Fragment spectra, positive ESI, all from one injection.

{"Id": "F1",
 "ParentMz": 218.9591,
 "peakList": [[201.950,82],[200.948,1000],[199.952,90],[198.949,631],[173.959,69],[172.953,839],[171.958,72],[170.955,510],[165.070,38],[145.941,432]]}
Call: Likely inorganic or metal-containing ion. Elutes at 208 s.

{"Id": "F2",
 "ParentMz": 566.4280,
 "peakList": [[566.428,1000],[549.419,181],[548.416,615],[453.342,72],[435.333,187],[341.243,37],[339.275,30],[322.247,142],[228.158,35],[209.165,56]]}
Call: Likely formula C30H55N5O5 ([M+H]+, ion C30H56N5O5+). Elutes at 224 s.
Peak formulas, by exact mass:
209.165 C12H21N2O+
339.275 C18H35N4O2+
341.243 C18H33N2O4+
435.333 C24H43N4O3+
453.342 C24H45N4O4+
548.416 C30H54N5O4+ (H2O lost)
566.428 precursor
Structure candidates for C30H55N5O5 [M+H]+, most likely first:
O=C1CCCCCNC(=O)CCCCCNC(=O)CCCCCNC(=O)CCCCCNC(=O)CCCCCN1, p=0.45
other, p=0.55

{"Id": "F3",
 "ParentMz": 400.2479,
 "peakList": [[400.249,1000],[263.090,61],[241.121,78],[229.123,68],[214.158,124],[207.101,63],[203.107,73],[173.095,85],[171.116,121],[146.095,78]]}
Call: Ion formula probably C24H34NO4+. Elutes at 278 s.

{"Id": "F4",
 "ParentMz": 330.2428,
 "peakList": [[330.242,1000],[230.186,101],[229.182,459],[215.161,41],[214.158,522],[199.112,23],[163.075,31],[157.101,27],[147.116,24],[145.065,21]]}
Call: Ion formula probably C21H32NO2+. A better scan would help confirm this. Elutes at 297 s.
Peak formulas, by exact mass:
145.065 C10H9O+
147.116 C11H15+
157.101 C12H13+
163.075 C10H11O2+
199.112 C14H15O+
214.158 C15H20N+
229.182 C16H23N+•
330.242 precursor

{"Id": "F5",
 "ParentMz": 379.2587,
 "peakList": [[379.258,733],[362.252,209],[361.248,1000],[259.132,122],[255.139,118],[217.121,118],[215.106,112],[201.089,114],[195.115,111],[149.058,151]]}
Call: Likely formula C21H34N2O4 ([M+H]+, ion C21H35N2O4+). Elutes at 309 s.
Peak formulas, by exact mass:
361.248 C21H33N2O3+ (H2O lost)
379.258 precursor
Structure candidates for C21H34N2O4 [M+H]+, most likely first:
CC1CCC=C2CC3OC(=O)C(CN4CCN(CCO)CC4)C3C(O)C21C, p=0.31
CC12CCCC3(CO3)C1CC1C(C2)OC(=O)C1CN1CCN(CCO)CC1, p=0.07
other, p=0.62

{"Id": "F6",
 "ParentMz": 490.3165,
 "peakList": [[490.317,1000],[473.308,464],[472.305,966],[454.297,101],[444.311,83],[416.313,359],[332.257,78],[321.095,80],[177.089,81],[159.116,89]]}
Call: Ion formula probably C28H44NO6+. Elutes at 351 s.
Peak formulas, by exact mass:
159.116 C12H15+
444.311 C27H42NO4+ (CH2O2 lost)
454.297 C28H40NO4+ (2 H2O lost)
472.305 C28H42NO5+ (H2O lost)
490.317 precursor

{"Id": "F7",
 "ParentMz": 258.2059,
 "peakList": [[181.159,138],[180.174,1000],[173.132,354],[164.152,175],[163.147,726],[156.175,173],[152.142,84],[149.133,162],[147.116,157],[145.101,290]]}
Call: Likely formula C14H27NO3 ([M+H]+, ion C14H28NO3+). Elutes at 465 s.
Peak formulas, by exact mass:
145.101 C11H13+
147.116 C11H15+
149.133 C11H17+
156.175 C10H22N+
163.147 C12H19+ (C2H9NO3 lost)
173.132 C13H17+ (CH11NO3 lost)
180.174 C12H22N+ (C2H6O3 lost)
181.159 C12H21O+ (C2H7NO2 lost)

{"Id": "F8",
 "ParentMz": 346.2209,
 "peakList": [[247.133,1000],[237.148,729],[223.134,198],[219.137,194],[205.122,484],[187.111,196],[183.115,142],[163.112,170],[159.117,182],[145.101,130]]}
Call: Small ions: 163.112 C11H15O+, 159.117 C12H15+. Formula candidates: C17H32NO6+ (46% of fragment height). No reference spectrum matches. Elutes at 473 s.

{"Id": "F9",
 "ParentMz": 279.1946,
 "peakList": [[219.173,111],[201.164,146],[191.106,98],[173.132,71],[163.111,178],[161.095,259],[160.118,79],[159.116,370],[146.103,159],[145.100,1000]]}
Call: Neutral losses: C2H4O2 to 219.173. Small ions: 173.132 C13H17+. No formula scored well. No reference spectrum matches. Elutes at 568 s.

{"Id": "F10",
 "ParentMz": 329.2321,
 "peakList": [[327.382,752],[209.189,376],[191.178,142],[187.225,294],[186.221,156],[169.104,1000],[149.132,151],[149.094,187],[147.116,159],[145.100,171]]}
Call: Ion formula probably C18H33O5+. A better scan would help confirm this. Much of the strong signal is not assigned to this ion. Elutes at 581 s.

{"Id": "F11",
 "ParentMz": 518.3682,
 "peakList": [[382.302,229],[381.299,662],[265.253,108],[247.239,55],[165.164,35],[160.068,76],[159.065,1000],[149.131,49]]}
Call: Likely formula C27H48O8 ([M+NH4]+, ion C27H52NO8+). Elutes at 660 s.
Peak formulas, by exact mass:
159.065 C7H11O4+
265.253 C18H33O+
381.299 C23H41O4+
Structure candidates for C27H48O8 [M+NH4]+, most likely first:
2,3-diacetyloxypropyl 12-acetyloxyoctadecanoate, CCCCCCC(CCCCCCCCCCC(=O)OCC(COC(C)=O)OC(C)=O)OC(C)=O, p=0.28
1,3-diacetyloxypropan-2-yl 10-acetyloxyoctadecanoate, CCCCCCCCC(CCCCCCCCC(=O)OC(COC(C)=O)COC(C)=O)OC(C)=O, p=0.09
CCCCCCCC(CCCCCCCCCC(=O)OCC(COC(C)=O)OC(C)=O)OC(C)=O, p=0.09
2,3-diacetyloxypropyl 10-acetyloxyoctadecanoate, CCCCCCCCC(CCCCCCCCC(=O)OCC(COC(C)=O)OC(C)=O)OC(C)=O, p=0.08
2,3-diacetyloxypropyl 9-acetyloxyoctadecanoate, CCCCCCCCCC(CCCCCCCC(=O)OCC(COC(C)=O)OC(C)=O)OC(C)=O, p=0.06
other, p=0.40

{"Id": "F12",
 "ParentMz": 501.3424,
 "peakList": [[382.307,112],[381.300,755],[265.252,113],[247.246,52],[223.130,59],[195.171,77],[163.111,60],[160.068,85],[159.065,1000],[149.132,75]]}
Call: [M+H]+ of C27H48O8; a weak lead is 2,3-diacetyloxypropyl 9-acetyloxyoctadecanoate, CCCCCCCCCC(CCCCCCCC(=O)OCC(COC(C)=O)OC(C)=O)OC(C)=O or something close to it. Elutes at 661 s.
Peak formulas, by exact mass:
149.132 C11H17+
159.065 C7H11O4+
163.111 C11H15O+
265.252 C18H33O+
381.300 C23H41O4+
Structure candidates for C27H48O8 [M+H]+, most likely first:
2,3-diacetyloxypropyl 12-acetyloxyoctadecanoate, CCCCCCC(CCCCCCCCCCC(=O)OCC(COC(C)=O)OC(C)=O)OC(C)=O, p=0.25
CCCCCCCC(CCCCCCCCCC(=O)OCC(COC(C)=O)OC(C)=O)OC(C)=O, p=0.06
2,3-diacetyloxypropyl 3-acetyloxyoctadecanoate, CCCCCCCCCCCCCCCC(CC(=O)OCC(COC(C)=O)OC(C)=O)OC(C)=O, p=0.05
2,3-diacetyloxypropyl 9-acetyloxyoctadecanoate, CCCCCCCCCC(CCCCCCCC(=O)OCC(COC(C)=O)OC(C)=O)OC(C)=O, p=0.04
other, p=0.60

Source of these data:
Source given for the study: environmental samples
Material: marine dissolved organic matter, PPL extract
Method: laboratory 10
Extract: PPL solid-phase extraction
Study: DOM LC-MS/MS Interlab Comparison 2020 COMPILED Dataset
